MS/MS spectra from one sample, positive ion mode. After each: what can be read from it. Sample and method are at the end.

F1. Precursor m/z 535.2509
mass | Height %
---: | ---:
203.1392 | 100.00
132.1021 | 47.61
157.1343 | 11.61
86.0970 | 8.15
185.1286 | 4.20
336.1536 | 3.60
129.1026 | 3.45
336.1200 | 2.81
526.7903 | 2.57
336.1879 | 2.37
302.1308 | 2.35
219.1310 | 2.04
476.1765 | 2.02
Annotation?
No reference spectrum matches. Formula candidates: C24H35N6O8+ (score 0.10, explains 87%). By mass alone: 157.1343 C8H17N2O+, 132.1021 C6H14NO2+, 86.0970 C5H12N+. Eluted at 165 s.

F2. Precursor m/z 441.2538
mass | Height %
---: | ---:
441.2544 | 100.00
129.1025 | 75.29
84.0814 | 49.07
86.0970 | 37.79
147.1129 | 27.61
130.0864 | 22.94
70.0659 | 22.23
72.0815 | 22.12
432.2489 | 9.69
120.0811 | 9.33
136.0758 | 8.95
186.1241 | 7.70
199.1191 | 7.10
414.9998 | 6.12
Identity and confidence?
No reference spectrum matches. Formula candidates: C29H33N2O2+ (score 0.42, explains 70%). By mass alone: 147.1129 C6H15N2O2+, 136.0758 C8H10NO+, 130.0864 C6H12NO2+, 129.1025 C6H13N2O+, 120.0811 C8H10N+, 86.0970 C5H12N+, 84.0814 C5H10N+, 72.0815 C4H10N+, 70.0659 C4H8N+. Eluted at 208 s.

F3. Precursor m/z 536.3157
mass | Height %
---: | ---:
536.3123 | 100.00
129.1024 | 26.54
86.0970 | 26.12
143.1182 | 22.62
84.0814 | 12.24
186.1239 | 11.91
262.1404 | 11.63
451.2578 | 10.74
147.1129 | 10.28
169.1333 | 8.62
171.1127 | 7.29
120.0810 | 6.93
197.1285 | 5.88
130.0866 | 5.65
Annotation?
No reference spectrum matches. No formula scored well. By mass alone: 147.1129 C6H15N2O2+, 143.1182 C7H15N2O+, 130.0866 C6H12NO2+, 129.1024 C6H13N2O+, 120.0810 C8H10N+, 86.0970 C5H12N+, 84.0814 C5H10N+. Eluted at 185 s.

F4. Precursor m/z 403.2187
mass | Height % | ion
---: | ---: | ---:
86.0971 | 100.00 | C5H12N+
247.1290 | 45.68 | C10H19N2O5+
129.1025 | 20.37 | C6H13N2O+
72.0815 | 15.61 | C4H10N+
157.0974 | 13.53 | C7H13N2O2+
270.1818 | 9.87 | C13H24N3O3+
233.1134 | 6.79 | C9H17N2O5+
175.1076 | 4.89 | C7H15N2O3+
70.0659 | 4.86 | C4H8N+
143.1179 | 4.44 | C7H15N2O+
171.1133 | 4.31 | C8H15N2O2+
229.1190 | 3.71 | 
225.1595 | 3.67 | 
255.0973 | 3.41 | 
Identity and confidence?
C17H31N4O7+; most likely C17H30N4O7 as [M+H]+. No structure assigned. (p = 0.88). Eluted at 195 s.

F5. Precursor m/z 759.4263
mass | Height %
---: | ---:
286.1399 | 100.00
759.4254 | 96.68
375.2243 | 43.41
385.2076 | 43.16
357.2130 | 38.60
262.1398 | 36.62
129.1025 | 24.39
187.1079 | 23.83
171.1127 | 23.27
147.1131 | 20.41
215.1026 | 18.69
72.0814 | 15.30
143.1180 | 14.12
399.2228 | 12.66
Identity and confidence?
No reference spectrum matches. No formula scored well. By mass alone: 147.1131 C6H15N2O2+, 143.1180 C7H15N2O+, 129.1025 C6H13N2O+, 72.0814 C4H10N+. Eluted at 205 s.

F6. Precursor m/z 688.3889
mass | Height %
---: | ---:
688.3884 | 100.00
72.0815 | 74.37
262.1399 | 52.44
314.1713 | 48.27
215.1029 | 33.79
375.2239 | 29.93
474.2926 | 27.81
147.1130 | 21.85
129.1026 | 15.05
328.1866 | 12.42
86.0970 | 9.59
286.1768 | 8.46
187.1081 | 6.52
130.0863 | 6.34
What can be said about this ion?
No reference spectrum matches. No formula scored well. By mass alone: 147.1130 C6H15N2O2+, 130.0863 C6H12NO2+, 129.1026 C6H13N2O+, 86.0970 C5H12N+, 72.0815 C4H10N+. Eluted at 197 s.

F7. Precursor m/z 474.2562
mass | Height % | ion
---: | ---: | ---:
86.0970 | 100.00 | C5H12N+
286.1399 | 34.18 | C12H20N3O5+
189.1235 | 15.71 | C8H17N2O3+
258.1449 | 6.42 | C11H20N3O4+
173.0557 | 3.98 | 
399.2242 | 3.56 | 
199.1805 | 3.37 | 
227.1756 | 3.03 | 
129.1024 | 2.96 | 
371.2290 | 2.76 | 
70.0659 | 2.76 | 
240.1344 | 2.41 | 
84.0814 | 2.13 | 
Identity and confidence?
C20H36N5O8+; most likely C20H35N5O8 as [M+H]+. No structure assigned. (p = 0.83). Eluted at 220 s.

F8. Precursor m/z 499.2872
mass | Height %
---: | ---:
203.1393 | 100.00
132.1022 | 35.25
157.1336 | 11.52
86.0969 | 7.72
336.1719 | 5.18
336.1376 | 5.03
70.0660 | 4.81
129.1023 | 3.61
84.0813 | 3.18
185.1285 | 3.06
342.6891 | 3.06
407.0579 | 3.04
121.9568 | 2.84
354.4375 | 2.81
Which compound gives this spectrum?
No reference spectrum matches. Formula candidates: C22H39N6O7+ (score 0.16, explains 68%). By mass alone: 157.1336 C8H17N2O+, 132.1022 C6H14NO2+, 86.0969 C5H12N+. Eluted at 169 s.

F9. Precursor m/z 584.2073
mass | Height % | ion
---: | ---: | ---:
325.1001 | 100.00 | 
147.0587 | 20.32 | C5H11N2OS+
454.1437 | 19.36 | C15H28N5O7S2+
437.1538 | 12.09 | C16H29N4O6S2+
231.0437 | 10.39 | 
566.1954 | 7.03 | C21H36N5O9S2+ (H2O lost)
436.1307 | 6.34 | 
181.0471 | 5.50 | C5H13N2OS2+
379.1109 | 5.41 | 
308.0741 | 5.13 | 
254.0631 | 4.62 | 
149.0744 | 4.56 | C5H13N2OS+
177.0333 | 4.55 | 
129.1024 | 4.36 | C6H13N2O+
Identity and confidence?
Tentative composition C21H38N5O10S2+. (p = 0.52). Eluted at 183 s.

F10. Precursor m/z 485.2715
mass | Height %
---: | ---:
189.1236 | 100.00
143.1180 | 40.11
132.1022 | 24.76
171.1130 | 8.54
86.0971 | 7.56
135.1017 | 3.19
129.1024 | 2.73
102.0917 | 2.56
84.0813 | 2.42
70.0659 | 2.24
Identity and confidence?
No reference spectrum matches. Formula candidates: C20H41N2O11+ (score 0.21, explains 91%); C21H37N6O7+ (score 0.15, explains 92%). By mass alone: 171.1130 C8H15N2O2+, 143.1180 C7H15N2O+, 132.1022 C6H14NO2+, 86.0971 C5H12N+. Eluted at 169 s.

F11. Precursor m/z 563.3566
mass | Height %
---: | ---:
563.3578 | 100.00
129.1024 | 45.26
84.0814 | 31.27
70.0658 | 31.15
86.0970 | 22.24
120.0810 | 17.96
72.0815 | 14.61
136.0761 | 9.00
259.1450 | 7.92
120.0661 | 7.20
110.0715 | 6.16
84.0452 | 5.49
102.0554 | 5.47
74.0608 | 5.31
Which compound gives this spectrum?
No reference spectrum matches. No formula scored well. By mass alone: 136.0761 C8H10NO+, 129.1024 C6H13N2O+, 120.0810 C8H10N+, 120.0661 C4H10NO3+, 110.0715 C5H8N3+, 102.0554 C4H8NO2+, 86.0970 C5H12N+, 84.0814 C5H10N+, 84.0452 C4H6NO+, 74.0608 C3H8NO+, 72.0815 C4H10N+, 70.0658 C4H8N+. Eluted at 194 s.

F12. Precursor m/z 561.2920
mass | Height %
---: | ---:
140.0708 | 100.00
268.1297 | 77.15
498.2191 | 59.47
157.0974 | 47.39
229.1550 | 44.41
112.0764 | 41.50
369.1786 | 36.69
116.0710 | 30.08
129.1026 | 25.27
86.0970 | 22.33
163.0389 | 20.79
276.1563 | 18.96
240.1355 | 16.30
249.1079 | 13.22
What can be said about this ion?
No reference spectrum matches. No formula scored well. By mass alone: 157.0974 C7H13N2O2+, 140.0708 C7H10NO2+, 129.1026 C6H13N2O+, 116.0710 C5H10NO2+, 112.0764 C6H10NO+, 86.0970 C5H12N+. Eluted at 164 s.

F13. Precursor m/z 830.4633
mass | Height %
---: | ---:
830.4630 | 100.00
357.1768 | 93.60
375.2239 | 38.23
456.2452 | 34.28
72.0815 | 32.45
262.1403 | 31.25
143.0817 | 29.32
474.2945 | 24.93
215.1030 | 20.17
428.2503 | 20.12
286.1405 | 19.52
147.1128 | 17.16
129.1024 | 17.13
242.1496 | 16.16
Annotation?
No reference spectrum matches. No formula scored well. By mass alone: 147.1128 C6H15N2O2+, 143.0817 C6H11N2O2+, 129.1024 C6H13N2O+, 72.0815 C4H10N+. Eluted at 213 s.

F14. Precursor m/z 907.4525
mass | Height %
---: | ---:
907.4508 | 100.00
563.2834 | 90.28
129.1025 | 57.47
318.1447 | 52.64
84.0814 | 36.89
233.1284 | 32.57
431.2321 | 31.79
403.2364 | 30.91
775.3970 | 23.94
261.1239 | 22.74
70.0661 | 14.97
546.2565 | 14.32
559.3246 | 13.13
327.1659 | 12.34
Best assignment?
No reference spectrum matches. No formula scored well. By mass alone: 129.1025 C6H13N2O+, 84.0814 C5H10N+. Eluted at 193 s.

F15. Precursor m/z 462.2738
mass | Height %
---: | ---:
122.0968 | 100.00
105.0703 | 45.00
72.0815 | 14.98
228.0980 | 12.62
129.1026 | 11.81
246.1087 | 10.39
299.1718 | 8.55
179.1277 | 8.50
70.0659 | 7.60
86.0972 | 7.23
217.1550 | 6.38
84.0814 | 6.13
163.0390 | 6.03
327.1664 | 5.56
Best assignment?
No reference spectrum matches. No formula scored well. By mass alone: 129.1026 C6H13N2O+, 122.0968 C8H12N+, 105.0703 C8H9+, 86.0972 C5H12N+, 84.0814 C5H10N+, 72.0815 C4H10N+, 70.0659 C4H8N+. Eluted at 182 s.

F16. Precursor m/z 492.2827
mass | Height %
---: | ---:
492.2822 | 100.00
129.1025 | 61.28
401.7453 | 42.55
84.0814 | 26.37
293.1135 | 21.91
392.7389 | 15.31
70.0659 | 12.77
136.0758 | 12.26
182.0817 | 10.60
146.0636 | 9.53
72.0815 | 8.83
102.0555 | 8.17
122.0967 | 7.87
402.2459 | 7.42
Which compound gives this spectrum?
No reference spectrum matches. No formula scored well. By mass alone: 136.0758 C8H10NO+, 129.1025 C6H13N2O+, 122.0967 C8H12N+, 102.0555 C4H8NO2+, 84.0814 C5H10N+, 72.0815 C4H10N+, 70.0659 C4H8N+. Eluted at 185 s.

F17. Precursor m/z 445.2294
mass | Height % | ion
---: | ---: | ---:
86.0970 | 100.00 | C5H12N+
185.0921 | 47.90 | C8H13N2O3+
445.2296 | 41.19 | C19H33N4O8+ (precursor)
157.0972 | 34.03 | C7H13N2O2+
70.0658 | 27.22 | C4H8N+
298.1758 | 21.39 | C14H24N3O4+
261.1449 | 15.88 | C11H21N2O5+
129.1025 | 15.71 | C6H13N2O+
358.1974 | 14.44 | C16H28N3O6+ (C3H5NO2 lost)
183.1500 | 13.53 | C10H19N2O+
211.1442 | 11.80 | C11H19N2O2+
163.0389 | 11.07 | C9H7O3+
84.0813 | 8.65 | C5H10N+
203.1026 | 8.53 | C8H15N2O4+
Annotation?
Tentative composition C19H33N4O8+. (p = 0.79). Eluted at 163 s.
Ranked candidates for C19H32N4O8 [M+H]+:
- CCC(C)C(NC(=O)C1CCCN1C(=O)C(N)CO)C(=O)NC(CCC(=O)O)C(=O)O: 0.34
- something else: 0.66

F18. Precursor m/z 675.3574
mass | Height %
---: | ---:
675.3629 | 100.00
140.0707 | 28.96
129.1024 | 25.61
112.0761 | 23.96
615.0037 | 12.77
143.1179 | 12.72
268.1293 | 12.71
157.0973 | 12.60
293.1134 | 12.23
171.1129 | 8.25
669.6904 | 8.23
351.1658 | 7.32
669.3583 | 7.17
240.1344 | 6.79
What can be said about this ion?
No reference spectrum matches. No formula scored well. By mass alone: 171.1129 C8H15N2O2+, 157.0973 C7H13N2O2+, 143.1179 C7H15N2O+, 140.0707 C7H10NO2+, 129.1024 C6H13N2O+, 112.0761 C6H10NO+. Eluted at 217 s.

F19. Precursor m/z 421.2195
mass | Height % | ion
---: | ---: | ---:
421.2201 | 100.00 | C19H29N6O5+ (precursor)
120.0811 | 29.42 | C8H10N+
223.1079 | 25.32 | C11H15N2O3+
199.1193 | 23.07 | C8H15N4O2+
86.0970 | 18.57 | C5H12N+
70.0659 | 16.22 | C4H8N+
129.1026 | 14.27 | C6H13N2O+
221.0661 | 12.59 | 
84.0816 | 10.93 | C5H10N+
206.0428 | 10.76 | C8H6N4O3+•
157.0974 | 8.31 | C7H13N2O2+
403.1478 | 7.54 | 
222.0736 | 6.24 | 
72.0815 | 5.66 | C4H10N+
What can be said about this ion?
Tentative composition C19H29N6O5+. (p = 0.58). Eluted at 210 s.
Ranked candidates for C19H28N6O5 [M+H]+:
- CC(=O)NC(CCCN=C(N)N)C(=O)NC(Cc1ccccc1)C(=O)NCC(=O)O (in silico): 0.11
- something else: 0.89

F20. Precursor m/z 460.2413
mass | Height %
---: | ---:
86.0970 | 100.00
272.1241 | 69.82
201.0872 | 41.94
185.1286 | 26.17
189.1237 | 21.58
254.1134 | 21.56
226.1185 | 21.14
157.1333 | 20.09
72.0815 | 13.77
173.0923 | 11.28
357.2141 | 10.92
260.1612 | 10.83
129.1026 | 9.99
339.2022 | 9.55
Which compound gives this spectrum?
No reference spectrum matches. Formula candidates: C19H34N5O8+ (score 0.13, explains 97%). By mass alone: 173.0923 C7H13N2O3+, 129.1026 C6H13N2O+, 86.0970 C5H12N+, 72.0815 C4H10N+. Eluted at 176 s.

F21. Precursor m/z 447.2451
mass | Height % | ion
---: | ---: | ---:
247.1290 | 100.00 | C10H19N2O5+
201.1236 | 66.36 | C9H17N2O3+
86.0970 | 66.11 | C5H12N+
173.1287 | 48.56 | C8H17N2O2+
72.0815 | 46.02 | C4H10N+
129.1025 | 19.48 | C6H13N2O+
70.0658 | 16.36 | C4H8N+
148.0604 | 13.46 | C5H10NO4+
282.1816 | 13.04 | C14H24N3O3+
447.2431 | 12.32 | C19H35N4O8+ (precursor)
187.1079 | 9.39 | C8H15N2O3+
229.1188 | 9.19 | C10H17N2O4+
215.1391 | 8.65 | C10H19N2O3+
84.0815 | 7.93 | C5H10N+
Which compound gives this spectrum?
C19H35N4O8+; most likely C19H34N4O8 as [M+H]+. No structure assigned. (p = 0.90). Eluted at 196 s.

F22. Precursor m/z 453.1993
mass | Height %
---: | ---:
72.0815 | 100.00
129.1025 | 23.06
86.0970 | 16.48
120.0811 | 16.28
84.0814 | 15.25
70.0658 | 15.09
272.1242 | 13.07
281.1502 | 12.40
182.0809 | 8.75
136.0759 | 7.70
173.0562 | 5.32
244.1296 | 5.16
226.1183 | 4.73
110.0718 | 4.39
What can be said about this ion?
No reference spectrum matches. No formula scored well. By mass alone: 173.0562 C6H9N2O4+, 136.0759 C8H10NO+, 129.1025 C6H13N2O+, 120.0811 C8H10N+, 86.0970 C5H12N+, 84.0814 C5H10N+, 72.0815 C4H10N+, 70.0658 C4H8N+. Eluted at 193 s.

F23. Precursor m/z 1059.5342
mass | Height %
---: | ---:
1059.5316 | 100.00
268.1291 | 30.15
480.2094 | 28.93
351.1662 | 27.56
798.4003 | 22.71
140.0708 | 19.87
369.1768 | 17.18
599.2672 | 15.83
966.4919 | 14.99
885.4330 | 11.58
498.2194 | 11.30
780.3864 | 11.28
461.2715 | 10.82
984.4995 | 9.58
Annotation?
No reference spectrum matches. No formula scored well. By mass alone: 140.0708 C7H10NO2+. Eluted at 194 s.

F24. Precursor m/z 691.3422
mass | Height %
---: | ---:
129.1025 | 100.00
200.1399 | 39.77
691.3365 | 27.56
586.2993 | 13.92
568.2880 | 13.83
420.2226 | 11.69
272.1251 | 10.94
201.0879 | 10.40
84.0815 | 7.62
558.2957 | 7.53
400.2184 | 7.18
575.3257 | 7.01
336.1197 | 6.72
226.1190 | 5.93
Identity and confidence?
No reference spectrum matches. No formula scored well. By mass alone: 129.1025 C6H13N2O+, 84.0815 C5H10N+. Eluted at 163 s.

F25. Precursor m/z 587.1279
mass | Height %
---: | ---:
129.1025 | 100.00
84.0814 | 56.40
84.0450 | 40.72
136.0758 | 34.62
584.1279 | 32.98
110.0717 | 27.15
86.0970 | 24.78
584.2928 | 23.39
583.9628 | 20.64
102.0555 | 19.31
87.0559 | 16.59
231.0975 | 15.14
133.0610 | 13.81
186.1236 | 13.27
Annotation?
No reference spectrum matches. No formula scored well. By mass alone: 136.0758 C8H10NO+, 129.1025 C6H13N2O+, 110.0717 C5H8N3+, 102.0555 C4H8NO2+, 87.0559 C3H7N2O+, 86.0970 C5H12N+, 84.0814 C5H10N+, 84.0450 C4H6NO+. Eluted at 209 s.

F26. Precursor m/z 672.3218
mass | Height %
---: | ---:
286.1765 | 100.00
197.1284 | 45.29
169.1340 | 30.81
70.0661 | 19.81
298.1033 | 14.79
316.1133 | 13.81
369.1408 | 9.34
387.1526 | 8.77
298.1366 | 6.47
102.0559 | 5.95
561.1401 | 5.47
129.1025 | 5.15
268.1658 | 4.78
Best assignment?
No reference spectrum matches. No formula scored well. By mass alone: 169.1340 C9H17N2O+, 129.1025 C6H13N2O+. Eluted at 176 s.

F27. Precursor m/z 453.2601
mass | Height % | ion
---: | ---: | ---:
291.2069 | 100.00 | C17H27N2O2+
273.1964 | 56.54 | C17H25N2O+
86.0970 | 11.55 | C5H12N+
129.1026 | 9.38 | C6H13N2O+
72.0815 | 9.14 | C4H10N+
269.1611 | 8.05 | C11H25O7+
70.0659 | 7.72 | C4H8N+
110.0716 | 6.48 | 
84.0814 | 4.88 | C5H10N+
322.1879 | 2.74 | 
120.0810 | 2.73 | 
Best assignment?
Tentative composition C23H37N2O7+. (p = 0.70). Eluted at 220 s.

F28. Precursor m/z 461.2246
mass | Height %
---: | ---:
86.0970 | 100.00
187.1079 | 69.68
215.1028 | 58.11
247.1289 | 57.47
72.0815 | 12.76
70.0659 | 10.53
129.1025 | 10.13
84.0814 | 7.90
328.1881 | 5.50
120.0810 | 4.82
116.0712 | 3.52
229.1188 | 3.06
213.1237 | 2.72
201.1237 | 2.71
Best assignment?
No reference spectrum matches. Formula candidates: C19H33N4O9+ (score 0.23, explains 100%). By mass alone: 129.1025 C6H13N2O+, 86.0970 C5H12N+, 84.0814 C5H10N+, 72.0815 C4H10N+, 70.0659 C4H8N+. Eluted at 207 s.

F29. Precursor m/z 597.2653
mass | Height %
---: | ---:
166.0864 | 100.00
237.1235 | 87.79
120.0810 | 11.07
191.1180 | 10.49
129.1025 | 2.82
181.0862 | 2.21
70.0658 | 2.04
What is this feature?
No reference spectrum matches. Formula candidates: C28H41N2O12+ (score 0.47, explains 100%). By mass alone: 120.0810 C8H10N+. Eluted at 196 s.

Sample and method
Study organism: Viridiplantae
Mass spectrometer: Orbitrap Fusion
Sample: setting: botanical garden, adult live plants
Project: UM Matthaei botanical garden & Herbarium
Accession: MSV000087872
